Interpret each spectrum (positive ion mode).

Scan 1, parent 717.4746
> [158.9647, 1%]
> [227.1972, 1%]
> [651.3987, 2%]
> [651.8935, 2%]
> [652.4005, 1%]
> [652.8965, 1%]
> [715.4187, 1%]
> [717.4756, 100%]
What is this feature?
Tentative composition C44H66N2O4P+. This scan alone may not settle the call. Retention time: 411 s.

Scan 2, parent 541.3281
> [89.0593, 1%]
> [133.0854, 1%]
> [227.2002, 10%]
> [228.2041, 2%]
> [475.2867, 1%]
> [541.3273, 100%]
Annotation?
Small ions: 133.0854 C6H13O3+, 89.0593 C4H9O2+. Formula candidates: C31H45N2O6+ 0.09. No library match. Retention time: 413 s.

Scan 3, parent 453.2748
> [89.0593, 2%]
> [95.0851, 1%]
> [133.0853, 2%]
> [174.0707, 1%]
> [227.2004, 42%] C14H27O2+
> [228.2042, 6%]
> [450.2682, 1%]
> [450.7681, 1%]
> [453.2740, 100%]
Identity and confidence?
Tentatively Repaglinide, CCOc1cc(CC(=O)NC(CC(C)C)c2ccccc2N2CCCCC2)ccc1C(=O)O (C27H36N2O4, [M+H]+). This scan alone may not settle the call. (p = 0.56). Retention time: 414 s.
Possible structures for C27H36N2O4 [M+H]+ (probability): 56% Repaglinide, CCOc1cc(CC(=O)NC(CC(C)C)c2ccccc2N2CCCCC2)ccc1C(=O)O; 44% none of these

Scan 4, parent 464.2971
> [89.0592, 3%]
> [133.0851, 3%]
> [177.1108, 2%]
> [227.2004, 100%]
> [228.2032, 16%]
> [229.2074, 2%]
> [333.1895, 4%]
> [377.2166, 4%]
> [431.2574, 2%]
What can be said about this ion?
Formula candidates: C21H42N3O8+ 0.13. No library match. Retention time: 414 s.

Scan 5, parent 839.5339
> [227.1998, 1%] C14H27O2+
> [707.4543, 2%] C34H68NaO13+
> [708.4567, 1%]
> [839.5333, 100%] precursor
Best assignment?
Tentatively CCCCCCCCCCCC(=O)OCCOCCOCCOCCOCCOCCOCCOCCOCCOCCOCCOCCOCCOCCO or a related isomer (C40H80O16, [M+Na]+). (p = 0.54). Retention time: 416 s.

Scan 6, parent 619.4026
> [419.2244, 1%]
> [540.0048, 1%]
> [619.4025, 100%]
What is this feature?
Tentative composition C30H60NaO11+. This scan alone may not settle the call. Retention time: 418 s.

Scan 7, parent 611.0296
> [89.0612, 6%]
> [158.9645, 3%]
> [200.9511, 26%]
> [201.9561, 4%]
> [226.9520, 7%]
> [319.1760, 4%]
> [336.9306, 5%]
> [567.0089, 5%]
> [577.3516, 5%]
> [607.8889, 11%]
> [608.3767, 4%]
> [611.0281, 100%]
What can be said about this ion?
Likely inorganic or metal-containing ion. (p = 0.65). Retention time: 447 s.

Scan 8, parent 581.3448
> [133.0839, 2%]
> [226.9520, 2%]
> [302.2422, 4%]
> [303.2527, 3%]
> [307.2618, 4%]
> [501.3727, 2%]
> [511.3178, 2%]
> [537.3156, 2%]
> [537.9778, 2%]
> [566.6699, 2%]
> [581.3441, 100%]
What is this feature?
Tentative composition C33H50NaO7+. This scan alone may not settle the call. Retention time: 449 s.

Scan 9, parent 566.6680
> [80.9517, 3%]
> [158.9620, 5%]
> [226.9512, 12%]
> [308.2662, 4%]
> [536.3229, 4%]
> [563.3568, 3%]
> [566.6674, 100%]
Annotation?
Likely inorganic or metal-containing ion. This scan alone may not settle the call. (p = 0.78). Retention time: 451 s.

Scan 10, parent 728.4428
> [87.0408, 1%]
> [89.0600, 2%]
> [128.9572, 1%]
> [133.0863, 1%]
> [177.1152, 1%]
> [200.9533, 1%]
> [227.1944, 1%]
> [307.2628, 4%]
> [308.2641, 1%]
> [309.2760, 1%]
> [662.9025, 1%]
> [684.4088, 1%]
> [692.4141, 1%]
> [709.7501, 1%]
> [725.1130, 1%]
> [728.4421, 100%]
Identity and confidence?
Small ions: 133.0863 C6H13O3+, 89.0600 C4H9O2+. No formula scored well. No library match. Retention time: 452 s.

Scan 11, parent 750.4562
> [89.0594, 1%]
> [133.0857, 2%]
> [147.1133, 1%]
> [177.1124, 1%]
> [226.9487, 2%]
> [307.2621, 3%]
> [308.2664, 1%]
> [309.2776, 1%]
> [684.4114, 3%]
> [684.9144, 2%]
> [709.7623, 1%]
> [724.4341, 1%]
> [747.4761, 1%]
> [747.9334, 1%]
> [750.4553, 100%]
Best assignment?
Small ions: 133.0857 C6H13O3+, 89.0594 C4H9O2+. No formula scored well. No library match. Retention time: 452 s.

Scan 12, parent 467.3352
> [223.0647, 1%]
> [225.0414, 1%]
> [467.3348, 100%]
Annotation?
Likely siloxane background ion. This scan alone may not settle the call. (p = 0.93). Retention time: 460 s.

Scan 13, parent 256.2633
> [74.0604, 1%] C3H8NO+
> [83.0855, 1%] C6H11+
> [85.0633, 1%]
> [88.0760, 13%] C4H10NO+
> [97.0996, 1%]
> [100.0745, 1%]
> [102.0914, 9%] C5H12NO+
> [109.0993, 1%]
> [116.1056, 4%]
> [128.9545, 1%]
> [130.1222, 2%] C7H16NO+
> [144.1369, 2%]
> [158.1545, 1%] C9H20NO+
> [172.1692, 1%] C10H22NO+
> [200.1985, 1%]
> [214.2200, 1%]
> [256.2631, 100%] precursor
What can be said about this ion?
[M+H]+ of C16H33NO; probably Palmitamide, CCCCCCCCCCCCCCCC(N)=O or a near isomer. (p = 0.75). Retention time: 467 s.
Possible structures for C16H33NO [M+H]+ (probability): 75% Palmitamide, CCCCCCCCCCCCCCCC(N)=O; 25% none of these

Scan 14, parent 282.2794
> [69.0694, 55%] C5H9+
> [81.0696, 46%] C6H9+
> [83.0851, 100%] C6H11+
> [93.0701, 65%] C7H9+
> [95.0855, 65%] C7H11+
> [97.0644, 51%] C6H9O+
> [97.1011, 83%] C7H13+
> [100.0761, 66%] C5H10NO+
> [107.0854, 65%] C8H11+
> [109.1019, 36%] C8H13+
> [111.0804, 35%] C7H11O+
> [111.1161, 28%] C8H15+
> [114.0909, 43%] C6H12NO+
> [121.1007, 85%] C9H13+
> [125.0957, 41%] C8H13O+
> [135.1162, 84%] C10H15+
> [149.1330, 35%] C11H17+
> [163.1477, 30%]
> [240.2677, 43%] C16H34N+
> [247.2415, 26%] C18H31+
> [265.2522, 29%] C18H33O+
> [282.2788, 39%] precursor
Best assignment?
Tentatively the lipid FA 18:1 amide (C18H35NO, [M+H]+). (p = 0.51). Retention time: 477 s.

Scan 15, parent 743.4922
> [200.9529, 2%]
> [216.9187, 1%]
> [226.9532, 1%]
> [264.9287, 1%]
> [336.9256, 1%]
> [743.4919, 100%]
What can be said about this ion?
The ion is C38H72NaO12+. This ion alone may not settle the call. Retention time: 480 s.

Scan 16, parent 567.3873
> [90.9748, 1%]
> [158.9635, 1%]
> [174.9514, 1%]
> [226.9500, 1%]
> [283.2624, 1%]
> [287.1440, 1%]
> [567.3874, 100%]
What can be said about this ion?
Tentative composition C30H56NaO8+. Retention time: 484 s.

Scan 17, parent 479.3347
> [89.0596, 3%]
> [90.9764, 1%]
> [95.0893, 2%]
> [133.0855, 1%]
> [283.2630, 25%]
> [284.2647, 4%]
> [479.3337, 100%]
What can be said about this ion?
Small ions: 133.0855 C6H13O3+, 89.0596 C4H9O2+. Formula candidates: C26H48NaO6+ 0.12. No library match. Retention time: 486 s.

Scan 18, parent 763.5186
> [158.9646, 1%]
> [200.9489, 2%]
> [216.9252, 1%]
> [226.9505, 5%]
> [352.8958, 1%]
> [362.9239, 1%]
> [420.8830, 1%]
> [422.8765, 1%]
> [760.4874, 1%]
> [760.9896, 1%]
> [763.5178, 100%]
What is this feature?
Tentative composition C38H76NaO13+. This scan alone may not settle the call. Retention time: 494 s.

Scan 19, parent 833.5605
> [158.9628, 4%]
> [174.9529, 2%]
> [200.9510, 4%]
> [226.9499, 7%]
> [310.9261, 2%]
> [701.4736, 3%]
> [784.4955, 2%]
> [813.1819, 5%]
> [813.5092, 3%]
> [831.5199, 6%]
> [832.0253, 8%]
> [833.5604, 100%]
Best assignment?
Tentative composition C42H82NaO14+. This ion alone may not settle the call. Retention time: 500 s.

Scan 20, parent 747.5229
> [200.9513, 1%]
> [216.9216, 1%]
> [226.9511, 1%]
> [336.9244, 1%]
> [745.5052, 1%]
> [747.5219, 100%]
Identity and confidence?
Tentative composition C38H76NaO12+. This scan alone may not settle the call. Retention time: 529 s.

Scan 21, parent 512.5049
> [128.9537, 3%]
> [184.8873, 5%]
> [228.2301, 3%]
> [252.8811, 2%]
> [256.2626, 100%] C16H34NO+
> [257.2666, 17%]
> [258.2706, 2%]
> [274.2755, 7%]
> [275.2796, 2%]
> [283.2631, 83%] C18H35O2+
> [284.2679, 16%]
> [311.2947, 4%]
> [509.3030, 2%]
> [510.3452, 34%]
> [510.8482, 19%]
> [512.5047, 73%] precursor
Best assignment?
The ion is C32H66NO3+. This scan alone may not settle the call. (p = 0.96). Retention time: 542 s.

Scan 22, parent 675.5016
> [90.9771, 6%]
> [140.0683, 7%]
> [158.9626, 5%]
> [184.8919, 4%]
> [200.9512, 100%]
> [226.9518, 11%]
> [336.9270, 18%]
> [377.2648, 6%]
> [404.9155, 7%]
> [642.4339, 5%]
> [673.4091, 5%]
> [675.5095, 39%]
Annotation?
Likely inorganic or metal-containing ion. (p = 0.80). Retention time: 543 s.

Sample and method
Source given for the study: Marine Sediment
MS platform: impact
Study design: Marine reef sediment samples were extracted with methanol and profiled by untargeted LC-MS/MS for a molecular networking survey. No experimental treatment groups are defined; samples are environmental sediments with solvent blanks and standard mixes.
Material: marine reef sediment
Extract: 50% methanol
Method: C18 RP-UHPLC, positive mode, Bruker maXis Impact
Title: SEED Sediment Samples Dec 2018
